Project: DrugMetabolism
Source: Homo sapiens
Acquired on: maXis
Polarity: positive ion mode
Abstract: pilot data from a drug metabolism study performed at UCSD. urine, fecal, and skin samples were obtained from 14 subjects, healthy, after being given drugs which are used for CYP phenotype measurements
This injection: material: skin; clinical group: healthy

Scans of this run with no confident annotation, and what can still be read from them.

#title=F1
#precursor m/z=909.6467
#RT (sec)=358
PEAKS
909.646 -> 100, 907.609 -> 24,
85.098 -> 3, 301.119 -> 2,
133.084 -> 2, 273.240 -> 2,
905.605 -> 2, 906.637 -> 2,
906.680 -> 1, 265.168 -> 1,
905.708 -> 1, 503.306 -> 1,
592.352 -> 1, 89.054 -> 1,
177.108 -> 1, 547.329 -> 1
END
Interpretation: Best ion formula, uncertain: C46H94NaO15+. This ion alone may not settle the call.

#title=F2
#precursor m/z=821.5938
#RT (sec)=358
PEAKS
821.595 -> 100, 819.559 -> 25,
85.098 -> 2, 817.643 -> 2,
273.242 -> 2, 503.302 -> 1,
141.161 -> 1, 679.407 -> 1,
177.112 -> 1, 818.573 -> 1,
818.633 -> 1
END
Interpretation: The ion is C42H86NaO13+. This ion alone may not settle the call.

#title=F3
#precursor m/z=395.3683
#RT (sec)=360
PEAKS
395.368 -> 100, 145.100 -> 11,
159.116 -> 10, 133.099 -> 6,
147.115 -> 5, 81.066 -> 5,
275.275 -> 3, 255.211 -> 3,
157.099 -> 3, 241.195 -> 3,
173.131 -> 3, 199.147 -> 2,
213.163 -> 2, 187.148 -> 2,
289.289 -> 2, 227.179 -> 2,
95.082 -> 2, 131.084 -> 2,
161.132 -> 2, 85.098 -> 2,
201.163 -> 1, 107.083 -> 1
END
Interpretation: Fragment formulas: 275.275 C20H35+, 255.211 C19H27+, 159.116 C12H15+, 147.115 C11H15+, 145.100 C11H13+, 133.099 C10H13+. Best ion formula, uncertain: C29H47+.
Chance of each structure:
0.19 Ikshusterol, CCC(CCC(C)C1CCC2C3C(O)C=C4CC(O)CCC4(C)C3CCC12C)C(C)C as [M+H-2H2O]+
0.04 Stigmast-4-ene-3,6-diol, CCC(CCC(C)C1CCC2C3CC(O)C4=CC(O)CCC4(C)C3CCC12C)C(C)C as [M+H-2H2O]+
0.04 CCC(CCC(C)C1CCC2C3C=CC4=CC=CCC4(C)C3CCC12C)C(C)C as [M+H]+
0.73 not listed

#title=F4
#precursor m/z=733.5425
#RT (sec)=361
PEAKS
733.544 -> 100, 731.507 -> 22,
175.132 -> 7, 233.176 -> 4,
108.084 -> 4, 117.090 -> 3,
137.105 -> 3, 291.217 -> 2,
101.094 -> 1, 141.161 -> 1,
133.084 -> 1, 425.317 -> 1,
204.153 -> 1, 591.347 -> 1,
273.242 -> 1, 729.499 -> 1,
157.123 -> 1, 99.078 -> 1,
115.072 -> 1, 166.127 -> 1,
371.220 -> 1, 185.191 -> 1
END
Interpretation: The ion is C38H78NaO11+. This ion alone may not settle the call.

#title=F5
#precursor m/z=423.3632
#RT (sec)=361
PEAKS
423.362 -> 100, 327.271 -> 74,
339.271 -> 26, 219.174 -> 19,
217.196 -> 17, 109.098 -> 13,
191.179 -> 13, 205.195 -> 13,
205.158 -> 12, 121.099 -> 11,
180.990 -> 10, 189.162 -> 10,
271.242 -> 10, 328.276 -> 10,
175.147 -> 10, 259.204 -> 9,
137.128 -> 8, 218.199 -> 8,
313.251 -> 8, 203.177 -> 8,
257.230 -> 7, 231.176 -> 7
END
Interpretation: Likely formula C30H46O ([M+H]+, ion C30H47O+).

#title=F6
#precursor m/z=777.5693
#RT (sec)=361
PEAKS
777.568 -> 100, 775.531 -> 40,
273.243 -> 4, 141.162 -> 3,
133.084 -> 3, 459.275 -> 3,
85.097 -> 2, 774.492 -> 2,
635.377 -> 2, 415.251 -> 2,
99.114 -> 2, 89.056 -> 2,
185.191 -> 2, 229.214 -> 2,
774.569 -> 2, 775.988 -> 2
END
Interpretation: Best ion formula, uncertain: C40H82NaO12+. This ion alone may not settle the call.

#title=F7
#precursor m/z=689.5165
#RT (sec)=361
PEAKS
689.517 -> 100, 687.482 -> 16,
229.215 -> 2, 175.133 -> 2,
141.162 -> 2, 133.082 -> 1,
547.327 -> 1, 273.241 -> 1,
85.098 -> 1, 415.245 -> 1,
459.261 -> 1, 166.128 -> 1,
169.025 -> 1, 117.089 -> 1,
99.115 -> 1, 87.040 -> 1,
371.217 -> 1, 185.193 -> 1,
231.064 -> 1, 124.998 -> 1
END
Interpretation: Best ion formula, uncertain: C36H74NaO10+. This ion alone may not settle the call.

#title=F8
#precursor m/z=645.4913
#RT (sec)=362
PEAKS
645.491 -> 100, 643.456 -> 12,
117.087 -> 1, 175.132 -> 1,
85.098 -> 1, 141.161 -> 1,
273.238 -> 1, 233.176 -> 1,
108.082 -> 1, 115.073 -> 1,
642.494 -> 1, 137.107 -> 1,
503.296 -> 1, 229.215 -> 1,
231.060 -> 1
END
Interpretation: Best ion formula, uncertain: C34H70NaO9+. This ion alone may not settle the call.

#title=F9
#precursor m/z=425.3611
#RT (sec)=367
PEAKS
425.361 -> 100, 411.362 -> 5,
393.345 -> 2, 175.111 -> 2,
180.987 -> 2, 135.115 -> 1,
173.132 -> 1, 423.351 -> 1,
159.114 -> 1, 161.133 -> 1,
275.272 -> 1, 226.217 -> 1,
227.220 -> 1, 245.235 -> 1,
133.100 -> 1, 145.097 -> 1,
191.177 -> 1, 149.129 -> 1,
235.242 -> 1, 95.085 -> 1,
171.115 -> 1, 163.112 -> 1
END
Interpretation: The ion is C24H50NaO4+. This ion alone may not settle the call.

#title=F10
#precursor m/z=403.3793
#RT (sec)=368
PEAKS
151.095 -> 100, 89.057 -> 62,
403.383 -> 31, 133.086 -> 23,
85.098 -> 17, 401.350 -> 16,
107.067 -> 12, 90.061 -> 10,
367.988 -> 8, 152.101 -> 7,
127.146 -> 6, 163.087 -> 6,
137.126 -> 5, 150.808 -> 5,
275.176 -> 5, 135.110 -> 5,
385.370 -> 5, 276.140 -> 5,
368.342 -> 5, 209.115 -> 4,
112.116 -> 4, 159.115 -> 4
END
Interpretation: Likely formula C24H50O4 ([M+H]+, ion C24H51O4+). This scan alone may not settle the call.
Chance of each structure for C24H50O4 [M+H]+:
0.29 2-[2-(2-octadecoxyethoxy)ethoxy]ethanol, CCCCCCCCCCCCCCCCCCOCCOCCOCCO
0.03 1-[2-[2-(2-nonoxyethoxy)ethoxy]ethoxy]nonane, CCCCCCCCCOCCOCCOCCOCCCCCCCCC
0.68 not listed

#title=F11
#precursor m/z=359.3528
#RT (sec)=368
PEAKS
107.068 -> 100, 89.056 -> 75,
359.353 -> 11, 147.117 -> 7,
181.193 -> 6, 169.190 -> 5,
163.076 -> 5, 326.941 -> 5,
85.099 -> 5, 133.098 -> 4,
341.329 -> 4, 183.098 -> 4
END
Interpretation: The ion is C22H47O3+. This scan alone may not settle the call. Much of the strong signal is not assigned to this ion.

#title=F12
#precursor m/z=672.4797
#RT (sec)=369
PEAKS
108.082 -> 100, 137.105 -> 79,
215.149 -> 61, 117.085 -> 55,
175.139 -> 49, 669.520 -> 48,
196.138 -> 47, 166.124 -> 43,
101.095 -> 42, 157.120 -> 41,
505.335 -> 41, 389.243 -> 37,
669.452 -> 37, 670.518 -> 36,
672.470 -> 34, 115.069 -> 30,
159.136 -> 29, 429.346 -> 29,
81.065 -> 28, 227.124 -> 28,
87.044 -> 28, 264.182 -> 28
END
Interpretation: By mass alone: 108.082 C7H10N+, 87.044 C4H7O2+.

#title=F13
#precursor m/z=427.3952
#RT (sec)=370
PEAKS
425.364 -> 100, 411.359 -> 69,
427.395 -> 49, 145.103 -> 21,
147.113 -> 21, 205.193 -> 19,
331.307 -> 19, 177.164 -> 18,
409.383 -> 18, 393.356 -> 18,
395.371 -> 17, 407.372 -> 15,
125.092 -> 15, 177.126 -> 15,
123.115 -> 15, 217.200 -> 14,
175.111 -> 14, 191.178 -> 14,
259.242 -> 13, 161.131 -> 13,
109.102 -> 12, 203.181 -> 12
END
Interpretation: The ion is C30H51O+. This scan alone may not settle the call.

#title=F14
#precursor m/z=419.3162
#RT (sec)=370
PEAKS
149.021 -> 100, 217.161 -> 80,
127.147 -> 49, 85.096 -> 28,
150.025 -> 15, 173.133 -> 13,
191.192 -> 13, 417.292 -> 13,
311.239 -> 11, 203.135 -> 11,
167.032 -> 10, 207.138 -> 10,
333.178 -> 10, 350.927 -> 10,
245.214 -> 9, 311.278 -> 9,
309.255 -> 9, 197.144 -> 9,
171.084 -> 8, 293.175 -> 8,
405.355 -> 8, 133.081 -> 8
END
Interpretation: Fragment formulas: 149.021 C8H5O3+, 127.147 C9H19+. Best ion formula, uncertain: C26H43O4+.
Chance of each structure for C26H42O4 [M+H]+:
0.07 Diisononyl phthalate, CC(C)CCCCCCOC(=O)c1ccccc1C(=O)OCCCCCCC(C)C
0.04 2-O-heptan-2-yl 1-O-undecyl benzene-1,2-dicarboxylate, CCCCCCCCCCCOC(=O)c1ccccc1C(=O)OC(C)CCCCC
0.04 bis(2-ethylheptyl) benzene-1,2-dicarboxylate, CCCCCC(CC)COC(=O)c1ccccc1C(=O)OCC(CC)CCCCC
0.85 not listed

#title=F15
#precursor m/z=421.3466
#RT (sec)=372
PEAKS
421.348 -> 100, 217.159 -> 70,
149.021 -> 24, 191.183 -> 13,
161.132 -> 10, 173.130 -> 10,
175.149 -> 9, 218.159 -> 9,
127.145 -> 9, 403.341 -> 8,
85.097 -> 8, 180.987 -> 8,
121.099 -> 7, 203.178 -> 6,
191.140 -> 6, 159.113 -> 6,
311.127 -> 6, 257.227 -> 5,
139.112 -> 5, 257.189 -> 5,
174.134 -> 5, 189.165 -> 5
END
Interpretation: Fragments: 257.227 C19H29+, 217.159 C15H21O+, 203.178 C15H23+, 191.140 C13H19O+, 175.149 C13H19+, 161.132 C12H17+. Best ion formula, uncertain: C30H45O+.
